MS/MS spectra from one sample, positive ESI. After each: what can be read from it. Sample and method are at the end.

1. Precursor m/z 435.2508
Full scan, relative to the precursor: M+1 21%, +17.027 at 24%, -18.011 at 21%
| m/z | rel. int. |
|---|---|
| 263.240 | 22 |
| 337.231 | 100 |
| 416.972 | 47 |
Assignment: Probably LPA 18:2, C21H39O7P, as [M+H]+. This scan alone may not settle the call. Retention time: 35.1 min. Energy setting: 35.

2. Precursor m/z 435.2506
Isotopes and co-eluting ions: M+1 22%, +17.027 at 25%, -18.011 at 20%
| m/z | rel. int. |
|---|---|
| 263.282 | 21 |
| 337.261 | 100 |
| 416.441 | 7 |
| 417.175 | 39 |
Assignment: Ion formula probably C21H40O7P+. This scan alone may not settle the call. Retention time: 35.1 min. Energy setting: 35.

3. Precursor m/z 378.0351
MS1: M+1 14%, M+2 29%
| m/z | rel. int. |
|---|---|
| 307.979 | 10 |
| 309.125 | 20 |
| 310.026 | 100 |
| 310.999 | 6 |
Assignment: Likely inorganic or metal-containing ion. This scan alone may not settle the call. Retention time: 35.1 min. Energy setting: 35.

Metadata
Listed for the study as a whole: Jatropha curcas, blank sample
Acquired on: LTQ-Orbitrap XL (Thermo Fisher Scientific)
This injection: organism: Jatropha curcas; isolate: KDRI2022_SE15_JC0003; tissue: fruit; dev stage: stage 3
Project: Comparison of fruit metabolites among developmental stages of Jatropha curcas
